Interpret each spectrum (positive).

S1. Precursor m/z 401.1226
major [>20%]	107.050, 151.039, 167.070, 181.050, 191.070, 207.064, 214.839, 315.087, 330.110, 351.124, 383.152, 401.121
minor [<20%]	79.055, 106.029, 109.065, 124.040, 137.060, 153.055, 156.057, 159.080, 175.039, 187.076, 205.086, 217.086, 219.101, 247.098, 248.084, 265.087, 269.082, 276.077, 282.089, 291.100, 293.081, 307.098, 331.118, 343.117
Low-mass fragments fit 124.040 C6H6NO2+, 109.065 C7H9O+, 107.050 C7H7O+. The spectrum may be mixed. Elutes at 5.6 min. CE 40.

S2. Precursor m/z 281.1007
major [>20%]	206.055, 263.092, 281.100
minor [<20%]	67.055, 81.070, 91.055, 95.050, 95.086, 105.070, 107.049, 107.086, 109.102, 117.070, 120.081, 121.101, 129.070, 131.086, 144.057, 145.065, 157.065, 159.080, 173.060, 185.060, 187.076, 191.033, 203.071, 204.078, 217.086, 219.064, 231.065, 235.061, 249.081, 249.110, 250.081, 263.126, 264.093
Mass differences fit H2O to 263.092. Low-mass fragments fit 131.086 C10H11+, 129.070 C10H9+, 91.055 C7H7+. The spectrum may be mixed. Elutes at 5.6 min. CE 40.

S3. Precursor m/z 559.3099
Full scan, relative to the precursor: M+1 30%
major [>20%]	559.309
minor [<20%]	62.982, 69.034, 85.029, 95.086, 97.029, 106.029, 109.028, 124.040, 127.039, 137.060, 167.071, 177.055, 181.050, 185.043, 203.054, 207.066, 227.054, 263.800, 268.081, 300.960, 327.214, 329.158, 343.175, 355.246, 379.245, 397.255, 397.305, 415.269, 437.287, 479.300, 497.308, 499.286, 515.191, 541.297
Low-mass fragments fit 167.071 C9H11O3+, 124.040 C6H6NO2+, 85.029 C4H5O2+. Elutes at 5.6 min. CE 40.

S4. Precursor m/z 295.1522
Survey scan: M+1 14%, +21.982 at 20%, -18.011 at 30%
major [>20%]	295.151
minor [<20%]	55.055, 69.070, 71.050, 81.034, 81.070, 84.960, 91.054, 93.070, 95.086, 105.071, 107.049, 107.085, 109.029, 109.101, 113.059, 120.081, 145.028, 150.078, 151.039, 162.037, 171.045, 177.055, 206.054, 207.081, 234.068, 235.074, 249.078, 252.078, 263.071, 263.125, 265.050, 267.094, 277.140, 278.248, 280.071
Low-mass fragments fit 120.081 C8H10N+, 81.070 C6H9+, 81.034 C5H5O+. Commonly read as 120.081 (phenylalanine immonium), though other structures fit. Elutes at 5.6 min. CE 40.

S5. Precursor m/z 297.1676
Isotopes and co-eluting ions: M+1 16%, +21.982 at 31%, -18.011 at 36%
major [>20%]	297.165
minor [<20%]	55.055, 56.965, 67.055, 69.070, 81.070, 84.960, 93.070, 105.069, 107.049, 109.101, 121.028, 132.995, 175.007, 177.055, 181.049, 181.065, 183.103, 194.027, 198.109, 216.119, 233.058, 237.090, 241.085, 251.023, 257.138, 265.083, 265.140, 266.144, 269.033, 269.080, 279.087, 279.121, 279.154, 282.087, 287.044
Low-mass fragments fit 81.070 C6H9+, 69.070 C5H9+, 55.055 C4H7+. Elutes at 5.6 min. CE 40.

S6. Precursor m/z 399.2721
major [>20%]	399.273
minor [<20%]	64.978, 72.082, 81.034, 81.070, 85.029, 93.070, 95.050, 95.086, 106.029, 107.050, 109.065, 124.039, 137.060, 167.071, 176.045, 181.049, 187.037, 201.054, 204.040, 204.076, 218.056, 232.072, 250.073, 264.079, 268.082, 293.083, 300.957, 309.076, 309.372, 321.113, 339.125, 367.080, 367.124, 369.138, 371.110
Best ion formula, uncertain: C20H40NaO6+. This scan alone may not settle the call. The spectrum may be mixed. Elutes at 5.6 min. CE 40.

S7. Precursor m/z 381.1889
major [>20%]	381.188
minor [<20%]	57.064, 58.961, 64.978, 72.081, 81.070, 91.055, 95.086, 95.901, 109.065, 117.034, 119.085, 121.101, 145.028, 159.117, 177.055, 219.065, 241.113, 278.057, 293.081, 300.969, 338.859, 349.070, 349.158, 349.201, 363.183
Low-mass fragments fit 159.117 C12H15+, 121.101 C9H13+, 81.070 C6H9+. The spectrum may be mixed. Elutes at 5.6 min. CE 40.

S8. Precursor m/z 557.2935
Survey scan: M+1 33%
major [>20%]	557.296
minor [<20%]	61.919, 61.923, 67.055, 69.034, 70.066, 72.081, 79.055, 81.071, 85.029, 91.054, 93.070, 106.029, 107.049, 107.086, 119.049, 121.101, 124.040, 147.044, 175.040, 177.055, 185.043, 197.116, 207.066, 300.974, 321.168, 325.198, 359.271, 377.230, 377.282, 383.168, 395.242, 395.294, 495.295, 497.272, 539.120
Mass differences fit C2H4O2 to 497.272, C6H10O5 to 395.242, C6H12O6 to 377.230. Low-mass fragments fit 124.040 C6H6NO2+, 85.029 C4H5O2+, 72.081 C4H10N+. Elutes at 5.6 min. CE 40.

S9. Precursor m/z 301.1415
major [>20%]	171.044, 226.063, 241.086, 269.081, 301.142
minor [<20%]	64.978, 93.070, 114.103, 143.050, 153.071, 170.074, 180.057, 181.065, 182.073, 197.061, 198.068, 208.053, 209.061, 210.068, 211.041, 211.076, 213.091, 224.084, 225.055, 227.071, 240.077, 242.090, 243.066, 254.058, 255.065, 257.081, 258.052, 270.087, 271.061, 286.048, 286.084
Reads as metal adduct ion. Confidence 0.54. The spectrum may be mixed. Elutes at 5.6 min. CE 40.

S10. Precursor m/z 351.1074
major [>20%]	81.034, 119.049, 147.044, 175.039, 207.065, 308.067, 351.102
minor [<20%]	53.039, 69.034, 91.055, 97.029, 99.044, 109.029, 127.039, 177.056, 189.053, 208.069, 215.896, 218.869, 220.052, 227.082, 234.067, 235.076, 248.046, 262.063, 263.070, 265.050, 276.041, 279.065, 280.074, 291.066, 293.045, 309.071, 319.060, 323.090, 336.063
Low-mass fragments fit 91.055 C7H7+, 81.034 C5H5O+, 69.034 C4H5O+. Commonly read as 91.055 (benzyl or tropylium), though other structures fit. The spectrum may be mixed. Elutes at 5.6 min. CE 40.

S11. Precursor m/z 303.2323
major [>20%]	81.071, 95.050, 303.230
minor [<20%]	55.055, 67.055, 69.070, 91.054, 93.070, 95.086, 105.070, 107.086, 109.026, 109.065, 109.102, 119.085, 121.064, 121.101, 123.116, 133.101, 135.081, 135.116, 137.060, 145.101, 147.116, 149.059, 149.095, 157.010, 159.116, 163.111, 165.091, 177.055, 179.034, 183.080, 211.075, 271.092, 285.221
Formula candidates: C20H31O2+ (73% of fragment height). Under C20H31O2+: fragments: 109.102 C8H13+, 95.050 C6H7O+, 81.071 C6H9+. The spectrum may be mixed. Elutes at 5.6 min. CE 40.

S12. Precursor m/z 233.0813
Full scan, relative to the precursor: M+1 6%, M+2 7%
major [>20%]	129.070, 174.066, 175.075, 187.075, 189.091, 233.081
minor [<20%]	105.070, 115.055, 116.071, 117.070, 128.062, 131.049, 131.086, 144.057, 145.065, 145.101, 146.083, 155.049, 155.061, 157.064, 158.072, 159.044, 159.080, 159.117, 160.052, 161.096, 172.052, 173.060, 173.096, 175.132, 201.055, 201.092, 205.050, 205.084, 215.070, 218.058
Mass differences fit CH4O to 201.055, CO2 to 189.091, CH2O2 to 187.075, C2H4O2 to 173.060. Fragments: 189.091 C12H13O2+, 187.075 C12H11O2+, 129.070 C10H9+. C13H13O4+; most likely C13H12O4 as [M+H]+. No structure assigned. Confidence 0.73. Elutes at 5.6 min. CE 40.

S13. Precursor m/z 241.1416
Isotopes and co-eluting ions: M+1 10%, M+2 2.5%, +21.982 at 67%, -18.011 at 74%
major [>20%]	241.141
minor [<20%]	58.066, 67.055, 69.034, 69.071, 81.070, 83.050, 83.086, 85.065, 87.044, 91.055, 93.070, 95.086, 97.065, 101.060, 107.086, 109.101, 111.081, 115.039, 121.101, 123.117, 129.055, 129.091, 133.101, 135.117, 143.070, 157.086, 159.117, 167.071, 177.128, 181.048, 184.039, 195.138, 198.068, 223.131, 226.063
Mass differences fit H2O to 223.131, CH2O2 to 195.138. Best ion formula, uncertain: C11H22NaO4+. This ion alone may not settle the call. Confidence 0.77. Elutes at 5.6 min. CE 40.

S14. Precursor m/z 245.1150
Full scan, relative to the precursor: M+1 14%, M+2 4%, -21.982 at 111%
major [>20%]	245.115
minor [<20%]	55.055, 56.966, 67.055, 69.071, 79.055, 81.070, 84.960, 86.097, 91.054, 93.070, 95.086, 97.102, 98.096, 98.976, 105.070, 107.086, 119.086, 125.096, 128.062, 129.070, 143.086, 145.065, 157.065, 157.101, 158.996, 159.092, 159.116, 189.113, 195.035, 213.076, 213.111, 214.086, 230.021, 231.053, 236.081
Low-mass fragments fit 97.102 C7H13+, 86.097 C5H12N+, 55.055 C4H7+. Commonly read as 86.097 (leucine or isoleucine immonium), though other structures fit. Elutes at 5.6 min. CE 40.

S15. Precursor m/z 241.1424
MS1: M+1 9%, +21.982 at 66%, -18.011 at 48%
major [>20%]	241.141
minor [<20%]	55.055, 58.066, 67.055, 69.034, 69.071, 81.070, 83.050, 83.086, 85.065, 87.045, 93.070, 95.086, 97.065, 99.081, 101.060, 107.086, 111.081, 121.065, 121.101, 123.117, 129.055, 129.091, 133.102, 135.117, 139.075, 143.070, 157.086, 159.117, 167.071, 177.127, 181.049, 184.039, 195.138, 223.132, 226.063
Mass differences fit H2O to 223.132, CH2O2 to 195.138, CH2O2 + H2O to 177.127. Low-mass fragments fit 111.081 C7H11O+, 93.070 C7H9+, 69.034 C4H5O+. Elutes at 5.6 min. CE 40.

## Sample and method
Source: Triticum aestivum
MS platform: Thermo Q Exactive HF-X Orbitrap
Strain: Zhengmai 7698
Method: positive polarity, C18
Extract: 80% methanol
Material: grain
Run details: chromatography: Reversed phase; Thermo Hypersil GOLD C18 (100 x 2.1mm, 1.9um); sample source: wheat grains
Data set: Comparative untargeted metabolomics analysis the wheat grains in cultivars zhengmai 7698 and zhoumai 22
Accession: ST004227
